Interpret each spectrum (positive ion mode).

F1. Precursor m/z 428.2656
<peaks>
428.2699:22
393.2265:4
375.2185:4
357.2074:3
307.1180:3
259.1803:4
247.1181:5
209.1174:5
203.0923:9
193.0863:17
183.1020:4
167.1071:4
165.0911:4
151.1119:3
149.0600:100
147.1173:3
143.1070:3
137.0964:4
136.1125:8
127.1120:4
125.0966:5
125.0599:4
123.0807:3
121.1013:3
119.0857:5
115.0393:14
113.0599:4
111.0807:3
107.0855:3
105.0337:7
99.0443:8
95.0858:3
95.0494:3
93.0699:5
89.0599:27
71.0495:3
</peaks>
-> C22H38NO7+; most likely C22H34O7 as [M+NH4]+. No structure assigned. Elutes at 239 s.
Assigned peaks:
  89.0599 = C4H9O2+
  93.0699 = C7H9+
  99.0443 = C5H7O2+
  105.0337 = C7H5O+
  113.0599 = C6H9O2+
  115.0393 = C5H7O3+
  119.0857 = C9H11+
  125.0966 = C8H13O+
  137.0964 = C9H13O+
  149.0600 = C9H9O2+
  165.0911 = C10H13O2+
  183.1020 = C10H15O3+
  193.0863 = C11H13O3+
  203.0923 = C9H15O5+
  209.1174 = C12H17O3+
  247.1181 = C11H19O6+ (loss of C11H19NO)
  393.2265 = C22H33O6+ (loss of H2O + NH3)
  428.2699 = C22H38NO7+ precursor

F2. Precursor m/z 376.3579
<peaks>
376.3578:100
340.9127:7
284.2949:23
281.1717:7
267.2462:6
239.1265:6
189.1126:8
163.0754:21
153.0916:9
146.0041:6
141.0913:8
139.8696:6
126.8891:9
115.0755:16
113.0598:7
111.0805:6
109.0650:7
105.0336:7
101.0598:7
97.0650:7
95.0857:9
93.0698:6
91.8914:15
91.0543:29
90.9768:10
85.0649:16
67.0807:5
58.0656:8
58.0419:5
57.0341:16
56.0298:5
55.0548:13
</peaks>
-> Small ions: 153.0916 C9H13O2+, 141.0913 C8H13O2+, 115.0755 C6H11O2+, 113.0598 C6H9O2+, 111.0805 C7H11O+, 109.0650 C7H9O+, 101.0598 C5H9O2+, 97.0650 C6H9O+, 95.0857 C7H11+, 93.0698 C7H9+, 91.0543 C7H7+, 85.0649 C5H9O+, 58.0656 C3H8N+, 57.0341 C3H5O+, 55.0548 C4H7+. Commonly read as 91.0543 (benzyl or tropylium), though other structures fit. Elutes at 290 s.

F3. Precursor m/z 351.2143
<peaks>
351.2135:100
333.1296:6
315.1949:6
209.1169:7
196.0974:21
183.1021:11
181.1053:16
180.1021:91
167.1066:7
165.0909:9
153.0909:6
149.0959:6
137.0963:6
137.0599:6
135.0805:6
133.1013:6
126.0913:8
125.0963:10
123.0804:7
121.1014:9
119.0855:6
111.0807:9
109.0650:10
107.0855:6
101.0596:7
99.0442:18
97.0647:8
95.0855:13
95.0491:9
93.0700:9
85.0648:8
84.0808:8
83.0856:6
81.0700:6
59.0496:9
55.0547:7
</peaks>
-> Tentative composition C18H32NaO5+. May be an in-source fragment. Elutes at 179 s.

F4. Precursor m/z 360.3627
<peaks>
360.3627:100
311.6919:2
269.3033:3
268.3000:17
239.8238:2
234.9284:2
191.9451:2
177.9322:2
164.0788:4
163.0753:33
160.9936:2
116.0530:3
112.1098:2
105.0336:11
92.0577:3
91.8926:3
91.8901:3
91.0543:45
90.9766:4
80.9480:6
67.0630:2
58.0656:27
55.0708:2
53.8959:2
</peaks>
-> Tentatively Cetalkonium, CCCCCCCCCCCCCCCC[N+](C)(C)Cc1ccccc1 or a related isomer (C25H46N, [M]+). This spectrum alone may not be enough to confirm it. Elutes at 382 s.
Assigned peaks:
  58.0656 = C3H8N+
  91.0543 = C7H7+
  268.3000 = C18H38N+ (loss of C7H8)
  360.3627 = C25H46N+ precursor
Candidates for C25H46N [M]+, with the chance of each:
  Cetalkonium, CCCCCCCCCCCCCCCC[N+](C)(C)Cc1ccccc1, p=63%
  none of these, p=37%

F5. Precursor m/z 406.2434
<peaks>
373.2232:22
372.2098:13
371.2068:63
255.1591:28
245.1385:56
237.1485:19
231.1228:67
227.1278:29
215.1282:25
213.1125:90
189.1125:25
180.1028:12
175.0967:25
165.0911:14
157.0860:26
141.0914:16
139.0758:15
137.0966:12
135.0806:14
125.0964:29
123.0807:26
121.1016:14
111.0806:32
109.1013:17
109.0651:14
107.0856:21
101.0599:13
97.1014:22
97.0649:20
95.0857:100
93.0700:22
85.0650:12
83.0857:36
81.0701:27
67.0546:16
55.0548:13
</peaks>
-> Tentative composition C19H36NO8+. Elutes at 225 s.
Assigned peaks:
  55.0548 = C4H7+
  67.0546 = C5H7+
  81.0701 = C6H9+
  83.0857 = C6H11+
  85.0650 = C5H9O+
  93.0700 = C7H9+
  95.0857 = C7H11+
  97.0649 = C6H9O+
  97.1014 = C7H13+
  101.0599 = C5H9O2+
  107.0856 = C8H11+
  109.0651 = C7H9O+
  109.1013 = C8H13+
  111.0806 = C7H11O+
  121.1016 = C9H13+
  123.0807 = C8H11O+
  125.0964 = C8H13O+
  135.0806 = C9H11O+
  137.0966 = C9H13O+
  139.0758 = C8H11O2+
  141.0914 = C8H13O2+
  157.0860 = C8H13O3+
  165.0911 = C10H13O2+
  175.0967 = C8H15O4+
  180.1028 = C10H14NO2+
  189.1125 = C9H17O4+
  213.1125 = C11H17O4+ (loss of C8H19NO4)
  215.1282 = C11H19O4+ (loss of C8H17NO4)
  227.1278 = C12H19O4+ (loss of C7H17NO4)
  231.1228 = C11H19O5+ (loss of C8H17NO3)
  245.1385 = C12H21O5+ (loss of C7H15NO3)
  255.1591 = C14H23O4+ (loss of C5H13NO4)
  371.2068 = C19H31O7+ (loss of H2O + NH3)

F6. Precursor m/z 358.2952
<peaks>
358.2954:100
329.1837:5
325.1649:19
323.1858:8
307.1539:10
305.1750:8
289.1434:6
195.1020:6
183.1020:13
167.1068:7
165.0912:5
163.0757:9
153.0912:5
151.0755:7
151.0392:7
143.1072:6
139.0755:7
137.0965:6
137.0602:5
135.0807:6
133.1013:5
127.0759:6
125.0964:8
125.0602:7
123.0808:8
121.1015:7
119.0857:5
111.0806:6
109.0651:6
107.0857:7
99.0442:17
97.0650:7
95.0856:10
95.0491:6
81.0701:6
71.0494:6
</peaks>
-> Small ions: 143.1072 C8H15O2+, 137.0965 C9H13O+, 137.0602 C8H9O2+, 135.0807 C9H11O+, 133.1013 C10H13+, 127.0759 C7H11O2+, 125.0964 C8H13O+, 125.0602 C7H9O2+, 123.0808 C8H11O+, 121.1015 C9H13+, 119.0857 C9H11+, 111.0806 C7H11O+, 109.0651 C7H9O+, 107.0857 C8H11+, 99.0442 C5H7O2+, 97.0650 C6H9O+, 95.0856 C7H11+, 95.0491 C6H7O+, 81.0701 C6H9+, 71.0494 C4H7O+. Elutes at 203 s.

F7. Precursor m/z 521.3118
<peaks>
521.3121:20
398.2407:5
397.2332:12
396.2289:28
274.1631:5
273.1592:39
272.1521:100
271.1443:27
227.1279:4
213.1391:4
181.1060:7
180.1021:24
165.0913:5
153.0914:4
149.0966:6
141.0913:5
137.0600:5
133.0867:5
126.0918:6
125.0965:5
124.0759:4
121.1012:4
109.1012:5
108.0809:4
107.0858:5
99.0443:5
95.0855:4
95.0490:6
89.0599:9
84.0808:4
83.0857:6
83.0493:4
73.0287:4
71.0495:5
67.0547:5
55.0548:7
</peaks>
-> Small ions: 149.0966 C10H13O+, 137.0600 C8H9O2+, 126.0918 C7H12NO+, 125.0965 C8H13O+, 107.0858 C8H11+, 99.0443 C5H7O2+, 95.0490 C6H7O+, 89.0599 C4H9O2+, 83.0857 C6H11+, 71.0495 C4H7O+, 55.0548 C4H7+. Elutes at 207 s.

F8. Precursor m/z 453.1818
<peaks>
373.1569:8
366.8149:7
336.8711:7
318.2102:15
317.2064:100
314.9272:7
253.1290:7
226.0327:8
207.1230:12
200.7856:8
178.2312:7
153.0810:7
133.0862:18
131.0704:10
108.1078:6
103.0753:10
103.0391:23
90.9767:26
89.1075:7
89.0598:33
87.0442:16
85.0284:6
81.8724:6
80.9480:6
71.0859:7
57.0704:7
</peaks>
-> Candidate ion formulas, none certain: C18H34N2O7PS+, score 0.34. Small ions: 133.0862 C6H13O3+, 131.0704 C6H11O3+, 103.0753 C5H11O2+, 103.0391 C4H7O3+, 89.1075 C4H13N2+, 89.0598 C4H9O2+, 87.0442 C4H7O2+, 85.0284 C4H5O2+, 71.0859 C5H11+, 57.0704 C4H9+. Commonly read as 133.0862 (polyethylene glycol unit), 89.0598 (polyethylene glycol unit), though other structures fit. Elutes at 381 s.

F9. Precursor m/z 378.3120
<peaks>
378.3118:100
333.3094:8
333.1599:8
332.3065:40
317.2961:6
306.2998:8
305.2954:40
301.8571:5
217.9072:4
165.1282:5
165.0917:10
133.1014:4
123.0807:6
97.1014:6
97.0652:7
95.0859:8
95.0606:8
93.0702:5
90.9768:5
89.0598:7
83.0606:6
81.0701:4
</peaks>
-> Tentative composition C22H40N3O2+. Elutes at 274 s.
Assigned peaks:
  81.0701 = C6H9+
  83.0606 = C4H7N2+
  93.0702 = C7H9+
  95.0606 = C5H7N2+
  95.0859 = C7H11+
  97.0652 = C6H9O+
  97.1014 = C7H13+
  123.0807 = C8H11O+
  133.1014 = C10H13+
  165.0917 = C10H13O2+
  165.1282 = C11H17O+
  305.2954 = C20H37N2+ (loss of C2H3NO2)
  317.2961 = C21H37N2+ (loss of CH3NO2)
  332.3065 = C21H38N3+ (loss of CH2O2)
  378.3118 = C22H40N3O2+ precursor

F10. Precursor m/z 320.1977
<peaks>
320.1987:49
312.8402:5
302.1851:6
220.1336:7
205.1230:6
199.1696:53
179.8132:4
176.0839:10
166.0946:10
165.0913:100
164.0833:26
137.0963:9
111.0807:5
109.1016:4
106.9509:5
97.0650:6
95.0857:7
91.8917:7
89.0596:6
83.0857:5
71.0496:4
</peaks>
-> Candidate ion formulas, none certain: C17H26N3O3+, score 0.55; C15H31NO4P+, score 0.45. Top candidate: [M+H]+ of C17H25N3O3. If C17H26N3O3+: main product ions: 220.1336 C13H18NO2+, 205.1230 C13H17O2+, 199.1696 C12H23O2+, 165.0913 C10H13O2+, 137.0963 C9H13O+, 111.0807 C7H11O+, 109.1016 C8H13+, 97.0650 C6H9O+, 95.0857 C7H11+, 83.0857 C6H11+, 71.0496 C4H7O+. Elutes at 289 s.

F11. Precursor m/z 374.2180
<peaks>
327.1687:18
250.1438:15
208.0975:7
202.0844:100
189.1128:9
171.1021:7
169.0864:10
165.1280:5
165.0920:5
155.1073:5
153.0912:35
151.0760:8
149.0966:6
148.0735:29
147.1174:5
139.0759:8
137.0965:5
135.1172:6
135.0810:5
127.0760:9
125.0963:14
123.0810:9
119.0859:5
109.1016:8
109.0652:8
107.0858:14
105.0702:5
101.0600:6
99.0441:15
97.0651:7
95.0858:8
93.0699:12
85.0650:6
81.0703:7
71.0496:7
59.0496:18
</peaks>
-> Tentative composition C18H32NO7+. Another ion of the same compound would help confirm this. Elutes at 228 s.
Assigned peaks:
  59.0496 = C3H7O+
  71.0496 = C4H7O+
  81.0703 = C6H9+
  85.0650 = C5H9O+
  93.0699 = C7H9+
  95.0858 = C7H11+
  97.0651 = C6H9O+
  99.0441 = C5H7O2+
  101.0600 = C5H9O2+
  105.0702 = C8H9+
  107.0858 = C8H11+
  109.0652 = C7H9O+
  109.1016 = C8H13+
  119.0859 = C9H11+
  123.0810 = C8H11O+
  125.0963 = C8H13O+
  127.0760 = C7H11O2+
  135.0810 = C9H11O+
  135.1172 = C10H15+
  137.0965 = C9H13O+
  139.0759 = C8H11O2+
  147.1174 = C11H15+
  149.0966 = C10H13O+
  151.0760 = C9H11O2+
  153.0912 = C9H13O2+
  155.1073 = C9H15O2+
  165.0920 = C10H13O2+
  165.1280 = C11H17O+
  169.0864 = C9H13O3+
  171.1021 = C9H15O3+
  189.1128 = C9H17O4+ (loss of C9H15NO3)
  327.1687 = C16H25NO6+•

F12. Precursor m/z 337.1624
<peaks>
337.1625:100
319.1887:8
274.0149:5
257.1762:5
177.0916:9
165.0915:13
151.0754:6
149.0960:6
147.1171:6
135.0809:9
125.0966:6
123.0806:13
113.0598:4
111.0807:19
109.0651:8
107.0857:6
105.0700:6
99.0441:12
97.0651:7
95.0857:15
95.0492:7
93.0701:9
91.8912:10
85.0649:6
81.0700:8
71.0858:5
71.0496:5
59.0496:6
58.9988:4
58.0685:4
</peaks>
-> Tentative composition C16H26NaO6+. Another ion of the same compound would help confirm this. Elutes at 239 s.
Assigned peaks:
  59.0496 = C3H7O+
  71.0496 = C4H7O+
  71.0858 = C5H11+
  81.0700 = C6H9+
  85.0649 = C5H9O+
  93.0701 = C7H9+
  95.0492 = C6H7O+
  95.0857 = C7H11+
  97.0651 = C6H9O+
  99.0441 = C5H7O2+
  105.0700 = C8H9+
  107.0857 = C8H11+
  109.0651 = C7H9O+
  111.0807 = C7H11O+
  113.0598 = C6H9O2+
  123.0806 = C8H11O+
  125.0966 = C8H13O+
  135.0809 = C9H11O+
  147.1171 = C11H15+ (loss of C5H11NaO6)
  149.0960 = C10H13O+ (loss of C6H13NaO5)
  151.0754 = C9H11O2+ (loss of C7H15NaO4)
  165.0915 = C10H13O2+ (loss of C6H13NaO4)
  177.0916 = C11H13O2+ (loss of C5H13NaO4)
  337.1625 = C16H26NaO6+ precursor

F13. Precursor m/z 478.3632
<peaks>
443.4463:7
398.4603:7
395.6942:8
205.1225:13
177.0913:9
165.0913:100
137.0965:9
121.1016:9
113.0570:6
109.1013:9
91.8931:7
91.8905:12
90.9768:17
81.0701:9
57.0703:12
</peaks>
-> Small ions: 165.0913 C10H13O2+, 137.0965 C9H13O+, 121.1016 C9H13+, 109.1013 C8H13+, 81.0701 C6H9+, 57.0703 C4H9+. Elutes at 402 s.

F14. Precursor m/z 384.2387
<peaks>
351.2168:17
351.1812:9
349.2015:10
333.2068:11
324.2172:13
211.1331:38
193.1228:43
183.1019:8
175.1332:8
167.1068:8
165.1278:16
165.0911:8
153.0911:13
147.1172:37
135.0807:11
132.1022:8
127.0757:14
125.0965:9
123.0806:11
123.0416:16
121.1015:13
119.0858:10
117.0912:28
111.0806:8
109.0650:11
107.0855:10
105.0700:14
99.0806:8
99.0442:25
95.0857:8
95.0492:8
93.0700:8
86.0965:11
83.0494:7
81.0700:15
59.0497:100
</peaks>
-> Tentative composition C20H34NO6+. Elutes at 208 s.
Assigned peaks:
  59.0497 = C3H7O+
  81.0700 = C6H9+
  83.0494 = C5H7O+
  86.0965 = C5H12N+
  93.0700 = C7H9+
  95.0492 = C6H7O+
  95.0857 = C7H11+
  99.0442 = C5H7O2+
  99.0806 = C6H11O+
  105.0700 = C8H9+
  107.0855 = C8H11+
  109.0650 = C7H9O+
  111.0806 = C7H11O+
  117.0912 = C6H13O2+
  119.0858 = C9H11+
  121.1015 = C9H13+
  123.0806 = C8H11O+
  125.0965 = C8H13O+
  127.0757 = C7H11O2+
  132.1022 = C6H14NO2+
  135.0807 = C9H11O+
  147.1172 = C11H15+
  153.0911 = C9H13O2+
  165.0911 = C10H13O2+
  165.1278 = C11H17O+
  167.1068 = C10H15O2+
  175.1332 = C9H19O3+
  183.1019 = C10H15O3+
  193.1228 = C12H17O2+ (loss of C8H17NO4)
  211.1331 = C12H19O3+ (loss of C8H15NO3)
  324.2172 = C18H30NO4+ (loss of C2H4O2)
  349.2015 = C20H29O5+ (loss of H2O + NH3)

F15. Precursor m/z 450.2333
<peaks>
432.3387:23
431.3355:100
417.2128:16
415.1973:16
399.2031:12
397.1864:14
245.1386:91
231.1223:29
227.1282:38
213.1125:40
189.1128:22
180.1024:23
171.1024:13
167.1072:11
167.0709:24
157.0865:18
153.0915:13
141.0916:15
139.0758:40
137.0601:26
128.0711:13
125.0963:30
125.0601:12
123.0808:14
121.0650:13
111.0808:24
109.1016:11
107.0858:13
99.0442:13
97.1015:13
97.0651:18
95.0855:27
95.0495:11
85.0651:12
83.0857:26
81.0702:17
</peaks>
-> Losses from the precursor: H2O + NH3 to 415.1973. Small ions: 171.1024 C9H15O3+, 167.1072 C10H15O2+, 167.0709 C9H11O3+, 157.0865 C8H13O3+, 153.0915 C9H13O2+, 141.0916 C8H13O2+, 139.0758 C8H11O2+, 137.0601 C8H9O2+, 128.0711 C6H10NO2+, 125.0963 C8H13O+, 125.0601 C7H9O2+, 123.0808 C8H11O+, 121.0650 C8H9O+, 111.0808 C7H11O+, 109.1016 C8H13+, 107.0858 C8H11+, 99.0442 C5H7O2+, 97.1015 C7H13+, 97.0651 C6H9O+, 95.0855 C7H11+, 95.0495 C6H7O+, 85.0651 C5H9O+, 83.0857 C6H11+, 81.0702 C6H9+. Elutes at 205 s.

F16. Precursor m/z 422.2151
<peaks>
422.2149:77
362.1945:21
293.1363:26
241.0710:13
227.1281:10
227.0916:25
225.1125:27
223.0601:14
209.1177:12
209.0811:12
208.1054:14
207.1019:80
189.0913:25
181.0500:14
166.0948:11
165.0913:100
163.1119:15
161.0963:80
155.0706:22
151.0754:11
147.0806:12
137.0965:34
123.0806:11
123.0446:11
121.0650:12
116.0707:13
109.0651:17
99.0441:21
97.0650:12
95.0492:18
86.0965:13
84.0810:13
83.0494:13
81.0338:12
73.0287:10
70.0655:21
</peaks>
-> Tentative composition C20H33NNaO7+. Another ion of the same compound would help confirm this. Elutes at 167 s.
Assigned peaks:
  70.0655 = C4H8N+
  73.0287 = C3H5O2+
  81.0338 = C5H5O+
  83.0494 = C5H7O+
  84.0810 = C5H10N+
  86.0965 = C5H12N+
  95.0492 = C6H7O+
  97.0650 = C6H9O+
  99.0441 = C5H7O2+
  109.0651 = C7H9O+
  116.0707 = C5H10NO2+
  121.0650 = C8H9O+
  123.0446 = C7H7O2+
  123.0806 = C8H11O+
  137.0965 = C9H13O+
  147.0806 = C10H11O+
  151.0754 = C9H11O2+
  155.0706 = C8H11O3+
  161.0963 = C11H13O+
  163.1119 = C11H15O+
  165.0913 = C10H13O2+
  181.0500 = C9H9O4+
  189.0913 = C12H13O2+
  207.1019 = C12H15O3+
  209.0811 = C11H13O4+
  209.1177 = C12H17O3+
  223.0601 = C11H11O5+ (loss of C9H22NNaO2)
  225.1125 = C12H17O4+ (loss of C8H16NNaO3)
  227.0916 = C11H15O5+ (loss of C9H18NNaO2)
  227.1281 = C12H19O4+ (loss of C8H14NNaO3)
  241.0710 = C11H13O6+ (loss of C9H20NNaO)
  293.1363 = C14H22NaO5+ (loss of C6H11NO2)
  362.1945 = C18H29NNaO5+ (loss of C2H4O2)
  422.2149 = C20H33NNaO7+ precursor

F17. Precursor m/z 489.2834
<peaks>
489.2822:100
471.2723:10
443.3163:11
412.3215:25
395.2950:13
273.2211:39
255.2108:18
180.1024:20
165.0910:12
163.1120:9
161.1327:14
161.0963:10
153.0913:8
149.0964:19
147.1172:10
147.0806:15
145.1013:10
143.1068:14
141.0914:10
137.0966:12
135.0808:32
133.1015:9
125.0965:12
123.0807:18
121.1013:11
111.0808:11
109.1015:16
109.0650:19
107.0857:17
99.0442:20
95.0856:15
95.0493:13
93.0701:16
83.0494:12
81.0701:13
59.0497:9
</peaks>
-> C26H42NaO7+; most likely C26H42O7 as [M+Na]+. No structure assigned. Another ion of the same compound would help confirm this. Elutes at 218 s.
Assigned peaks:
  59.0497 = C3H7O+
  81.0701 = C6H9+
  83.0494 = C5H7O+
  93.0701 = C7H9+
  95.0493 = C6H7O+
  95.0856 = C7H11+
  99.0442 = C5H7O2+
  107.0857 = C8H11+
  109.0650 = C7H9O+
  109.1015 = C8H13+
  111.0808 = C7H11O+
  121.1013 = C9H13+
  123.0807 = C8H11O+
  125.0965 = C8H13O+
  133.1015 = C10H13+
  135.0808 = C9H11O+
  137.0966 = C9H13O+
  141.0914 = C8H13O2+
  143.1068 = C8H15O2+
  145.1013 = C11H13+
  147.0806 = C10H11O+
  147.1172 = C11H15+
  149.0964 = C10H13O+
  153.0913 = C9H13O2+
  161.0963 = C11H13O+
  161.1327 = C12H17+
  163.1120 = C11H15O+
  165.0910 = C10H13O2+
  255.2108 = C19H27+
  273.2211 = C19H29O+
  471.2723 = C26H40NaO6+ (loss of H2O)
  489.2822 = C26H42NaO7+ precursor

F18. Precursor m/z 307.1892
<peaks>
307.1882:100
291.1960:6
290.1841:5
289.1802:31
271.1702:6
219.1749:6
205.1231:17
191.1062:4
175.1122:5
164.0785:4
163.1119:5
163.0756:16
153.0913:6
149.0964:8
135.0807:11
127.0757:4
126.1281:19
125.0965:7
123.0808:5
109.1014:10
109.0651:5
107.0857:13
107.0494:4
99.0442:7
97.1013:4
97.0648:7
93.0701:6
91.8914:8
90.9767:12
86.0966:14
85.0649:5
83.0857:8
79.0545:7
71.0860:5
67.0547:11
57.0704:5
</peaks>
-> Small ions: 163.1119 C11H15O+, 153.0913 C9H13O2+, 149.0964 C10H13O+, 135.0807 C9H11O+, 127.0757 C7H11O2+, 126.1281 C8H16N+, 125.0965 C8H13O+, 123.0808 C8H11O+, 109.1014 C8H13+, 109.0651 C7H9O+, 107.0857 C8H11+, 107.0494 C7H7O+, 99.0442 C5H7O2+, 97.1013 C7H13+, 97.0648 C6H9O+, 93.0701 C7H9+, 86.0966 C5H12N+, 85.0649 C5H9O+, 83.0857 C6H11+, 79.0545 C6H7+, 71.0860 C5H11+, 67.0547 C5H7+, 57.0704 C4H9+. Commonly read as 86.0966 (leucine or isoleucine immonium), though other structures fit. Elutes at 265 s.

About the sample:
Source: Homo sapiens
MS platform: Q Exactive
Study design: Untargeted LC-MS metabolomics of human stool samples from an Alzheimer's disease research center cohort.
Sample metadata: material: stool
Title: U19 Stanford ADRC Samples
Accession: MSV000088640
